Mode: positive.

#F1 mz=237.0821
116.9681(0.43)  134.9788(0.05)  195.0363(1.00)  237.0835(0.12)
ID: Probably not a sample metabolite as such: calcium adduct ion, CaC8H21O3S+. Confidence 0.93. Retention 64.5 min.

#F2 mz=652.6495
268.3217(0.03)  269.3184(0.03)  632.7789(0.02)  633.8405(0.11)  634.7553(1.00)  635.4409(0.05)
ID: Likely inorganic or metal-containing ion. Confidence 0.65. Retention 64.6 min.

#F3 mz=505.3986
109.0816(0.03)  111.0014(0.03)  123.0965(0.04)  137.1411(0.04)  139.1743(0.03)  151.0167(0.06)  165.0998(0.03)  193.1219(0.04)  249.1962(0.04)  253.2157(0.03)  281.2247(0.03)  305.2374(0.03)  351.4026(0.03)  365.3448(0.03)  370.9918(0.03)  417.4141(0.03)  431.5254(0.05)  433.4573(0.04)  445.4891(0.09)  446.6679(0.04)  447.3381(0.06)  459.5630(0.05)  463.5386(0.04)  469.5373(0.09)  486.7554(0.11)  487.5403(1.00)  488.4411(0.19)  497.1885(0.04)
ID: Tentative composition C30H53N2O4+. This scan alone may not settle the call. Retention 64.7 min.

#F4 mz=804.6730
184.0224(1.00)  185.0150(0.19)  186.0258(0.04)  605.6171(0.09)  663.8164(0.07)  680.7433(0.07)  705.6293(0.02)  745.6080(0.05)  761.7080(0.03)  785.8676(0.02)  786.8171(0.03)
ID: Tentative composition C46H93NO7P+. What was isolated is the M+2 isotope of that ion. Retention 64.7 min.

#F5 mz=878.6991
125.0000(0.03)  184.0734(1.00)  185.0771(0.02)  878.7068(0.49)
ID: Ion C52H97NO7P+, likely [M+H]+ of C52H96NO7P; structure open. This scan alone may not settle the call. Confidence 0.75. Retention 64.7 min.
Peak assignments: 184.0734 C5H15NO4P+; 878.7068 C52H97NO7P+ precursor

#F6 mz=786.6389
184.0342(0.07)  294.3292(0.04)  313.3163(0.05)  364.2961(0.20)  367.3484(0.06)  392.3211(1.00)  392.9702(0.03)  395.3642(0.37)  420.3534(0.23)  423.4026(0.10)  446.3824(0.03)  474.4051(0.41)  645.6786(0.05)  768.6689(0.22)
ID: A weak lead: PE O-40:2, C45H88NO7P, [M+H]+. This scan alone may not settle the call. Confidence 0.51. Retention 64.8 min.
Peak assignments: 364.2961 C19H43NO3P+; 474.4051 C27H57NO3P+

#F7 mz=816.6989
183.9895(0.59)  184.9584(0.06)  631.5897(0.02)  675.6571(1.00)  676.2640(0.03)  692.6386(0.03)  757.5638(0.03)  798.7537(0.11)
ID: Tentative composition C47H96N2O6P+. What was isolated is the M+1 isotope of that ion. Confidence 0.55. Retention 64.9 min.

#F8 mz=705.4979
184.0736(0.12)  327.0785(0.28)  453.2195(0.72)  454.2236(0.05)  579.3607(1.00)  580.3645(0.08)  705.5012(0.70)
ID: Tentative composition C45H70O4P+. This scan alone may not settle the call. Confidence 0.71. Retention 64.9 min.
Structure candidates for C45H69O4P [M+H]+, most likely first: tris(4-nonylphenyl) phosphate, CCCCCCCCCc1ccc(OP(=O)(Oc2ccc(CCCCCCCCC)cc2)Oc2ccc(CCCCCCCCC)cc2)cc1: 5%; tris(2-nonylphenyl) phosphate, CCCCCCCCCc1ccccc1OP(=O)(Oc1ccccc1CCCCCCCCC)Oc1ccccc1CCCCCCCCC: 5%; other: 90%
Peak assignments: 327.0785 C18H16O4P+; 453.2195 C27H34O4P+; 579.3607 C36H52O4P+; 705.5012 C45H70O4P+ precursor

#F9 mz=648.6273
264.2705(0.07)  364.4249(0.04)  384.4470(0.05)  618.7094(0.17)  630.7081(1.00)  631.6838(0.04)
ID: Tentative composition C42H82NO3+. This scan alone may not settle the call. Some main peaks are unassigned, so the spectrum may be mixed. Retention 64.9 min.

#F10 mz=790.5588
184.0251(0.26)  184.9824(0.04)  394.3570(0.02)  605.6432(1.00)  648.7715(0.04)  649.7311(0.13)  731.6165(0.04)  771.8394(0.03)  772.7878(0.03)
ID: Tentative composition C42H81NO10P+. This scan alone may not settle the call. Some main peaks are unassigned, so the spectrum may be mixed. Retention 65.0 min.

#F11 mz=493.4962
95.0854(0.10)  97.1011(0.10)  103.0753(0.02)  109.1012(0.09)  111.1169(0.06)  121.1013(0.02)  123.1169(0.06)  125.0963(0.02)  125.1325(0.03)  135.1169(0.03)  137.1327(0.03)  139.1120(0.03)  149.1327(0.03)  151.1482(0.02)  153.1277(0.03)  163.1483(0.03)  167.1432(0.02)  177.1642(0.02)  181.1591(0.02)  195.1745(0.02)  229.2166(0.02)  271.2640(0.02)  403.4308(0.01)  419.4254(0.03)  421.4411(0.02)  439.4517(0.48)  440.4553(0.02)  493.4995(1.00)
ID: Tentative composition C33H65O2+. This scan alone may not settle the call. Confidence 0.74. Retention 65.0 min.
Peak assignments: 95.0854 C7H11+; 97.1011 C7H13+; 109.1012 C8H13+; 111.1169 C8H15+; 121.1013 C9H13+; 123.1169 C9H15+; 125.0963 C8H13O+; 125.1325 C9H17+; 135.1169 C10H15+; 137.1327 C10H17+; 139.1120 C9H15O+; 149.1327 C11H17+; 151.1482 C11H19+; 153.1277 C10H17O+; 163.1483 C12H19+; 167.1432 C11H19O+; 177.1642 C13H21+; 181.1591 C12H21O+; 419.4254 C29H55O+; 439.4517 C29H59O2+; 493.4995 C33H65O2+ precursor

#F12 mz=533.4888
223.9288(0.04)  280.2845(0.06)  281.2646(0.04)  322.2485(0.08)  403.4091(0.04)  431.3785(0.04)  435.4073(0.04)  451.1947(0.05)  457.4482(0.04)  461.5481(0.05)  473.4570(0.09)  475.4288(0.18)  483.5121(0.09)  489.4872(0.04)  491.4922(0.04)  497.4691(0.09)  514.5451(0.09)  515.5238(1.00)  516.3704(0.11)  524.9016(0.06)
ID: Tentative composition C33H66NaO3+. This ion alone may not settle the call. Retention 65.0 min.

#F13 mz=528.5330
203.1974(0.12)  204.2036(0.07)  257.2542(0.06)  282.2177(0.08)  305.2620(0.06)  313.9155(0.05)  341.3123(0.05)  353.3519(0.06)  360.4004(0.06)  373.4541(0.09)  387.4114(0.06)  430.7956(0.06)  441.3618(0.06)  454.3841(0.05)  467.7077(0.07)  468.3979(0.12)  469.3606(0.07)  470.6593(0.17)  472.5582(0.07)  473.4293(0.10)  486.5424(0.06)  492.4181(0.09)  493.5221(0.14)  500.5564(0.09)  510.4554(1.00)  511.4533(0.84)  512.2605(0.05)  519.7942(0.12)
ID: Tentative composition C33H70NO3+. This scan alone may not settle the call. Retention 65.0 min.

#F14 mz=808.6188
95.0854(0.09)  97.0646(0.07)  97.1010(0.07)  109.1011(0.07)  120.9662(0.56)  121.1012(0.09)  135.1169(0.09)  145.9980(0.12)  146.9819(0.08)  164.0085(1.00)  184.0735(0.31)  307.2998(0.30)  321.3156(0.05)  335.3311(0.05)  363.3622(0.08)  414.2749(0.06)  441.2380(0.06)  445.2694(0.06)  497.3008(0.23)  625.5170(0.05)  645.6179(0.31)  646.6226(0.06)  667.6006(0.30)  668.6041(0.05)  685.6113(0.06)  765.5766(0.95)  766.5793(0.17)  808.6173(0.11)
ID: Tentative composition C47H87NO7P+. Likely class: Glycerophospholipids. Confidence 0.80. Retention 65.0 min.
Peak assignments: 95.0854 C7H11+; 97.0646 C6H9O+; 97.1010 C7H13+; 109.1011 C8H13+; 121.1012 C9H13+; 135.1169 C10H15+; 184.0735 C5H15NO4P+; 307.2998 C21H39O+; 321.3156 C22H41O+; 335.3311 C23H43O+; 363.3622 C25H47O+; 441.2380 C23H38O6P+; 445.2694 C23H42O6P+; 497.3008 C27H46O6P+; 645.6179 C43H81O3+; 667.6006 C45H79O3+; 685.6113 C45H81O4+; 765.5766 C45H82O7P+; 808.6173 C47H87NO7P+ precursor

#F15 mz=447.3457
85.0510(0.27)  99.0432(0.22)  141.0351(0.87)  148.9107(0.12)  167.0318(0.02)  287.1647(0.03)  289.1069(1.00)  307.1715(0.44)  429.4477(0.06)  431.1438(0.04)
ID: Tentative composition C28H47O4+. This scan alone may not settle the call. Some main peaks are unassigned, so the spectrum may be mixed. Retention 65.1 min.

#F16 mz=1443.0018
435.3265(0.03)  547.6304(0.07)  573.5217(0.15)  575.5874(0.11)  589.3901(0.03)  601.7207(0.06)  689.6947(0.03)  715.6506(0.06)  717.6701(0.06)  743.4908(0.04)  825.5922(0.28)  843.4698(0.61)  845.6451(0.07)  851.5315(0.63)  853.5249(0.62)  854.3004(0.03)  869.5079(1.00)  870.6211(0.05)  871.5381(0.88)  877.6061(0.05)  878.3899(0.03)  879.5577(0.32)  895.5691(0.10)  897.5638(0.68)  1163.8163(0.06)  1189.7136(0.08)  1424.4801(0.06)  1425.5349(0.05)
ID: Tentative composition C79H146NO17P2+. Some main peaks are unassigned, so the spectrum may be mixed. Retention 65.1 min.

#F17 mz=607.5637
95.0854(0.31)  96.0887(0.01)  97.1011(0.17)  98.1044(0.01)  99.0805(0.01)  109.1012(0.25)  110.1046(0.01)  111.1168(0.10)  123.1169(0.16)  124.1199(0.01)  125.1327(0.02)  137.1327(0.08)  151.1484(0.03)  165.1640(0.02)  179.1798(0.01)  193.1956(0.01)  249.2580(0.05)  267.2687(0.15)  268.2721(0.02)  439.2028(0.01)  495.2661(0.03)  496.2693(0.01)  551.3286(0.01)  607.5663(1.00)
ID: Ion formula C39H75O4+; adduct and structure open. Likely class: Glycerolipids. Confidence 1.00. Retention 65.2 min.
Peak assignments: 95.0854 C7H11+; 97.1011 C7H13+; 109.1012 C8H13+; 111.1168 C8H15+; 123.1169 C9H15+; 125.1327 C9H17+; 137.1327 C10H17+; 151.1484 C11H19+; 165.1640 C12H21+; 179.1798 C13H23+; 193.1956 C14H25+; 249.2580 C18H33+; 267.2687 C18H35O+; 607.5663 C39H75O4+ precursor

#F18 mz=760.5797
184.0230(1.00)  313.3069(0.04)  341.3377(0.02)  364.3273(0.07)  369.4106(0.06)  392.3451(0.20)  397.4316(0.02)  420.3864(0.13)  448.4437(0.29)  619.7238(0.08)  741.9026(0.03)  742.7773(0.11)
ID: Tentative composition C42H83NO8P+. This scan alone may not settle the call. Retention 65.2 min.

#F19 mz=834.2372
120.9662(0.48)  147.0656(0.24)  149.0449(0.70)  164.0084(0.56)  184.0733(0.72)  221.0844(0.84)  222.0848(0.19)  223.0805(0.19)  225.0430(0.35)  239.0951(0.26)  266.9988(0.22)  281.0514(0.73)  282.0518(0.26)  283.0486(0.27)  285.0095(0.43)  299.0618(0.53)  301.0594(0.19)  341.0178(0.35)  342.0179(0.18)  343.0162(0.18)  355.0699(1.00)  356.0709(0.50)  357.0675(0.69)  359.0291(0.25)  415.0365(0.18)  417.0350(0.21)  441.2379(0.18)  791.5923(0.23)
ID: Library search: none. No formula scored well. Retention 65.2 min.

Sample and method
Organism: Homo sapiens
MS platform: LTQ Orbitrap Velos
Preparation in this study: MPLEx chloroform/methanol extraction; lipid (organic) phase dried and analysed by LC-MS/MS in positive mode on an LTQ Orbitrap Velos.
Material: Calu-3 2B4 cells
Treatment: MERS-CoV expressing RFP infection
Method: lipidomics, positive mode
Time: 12 hours
Study: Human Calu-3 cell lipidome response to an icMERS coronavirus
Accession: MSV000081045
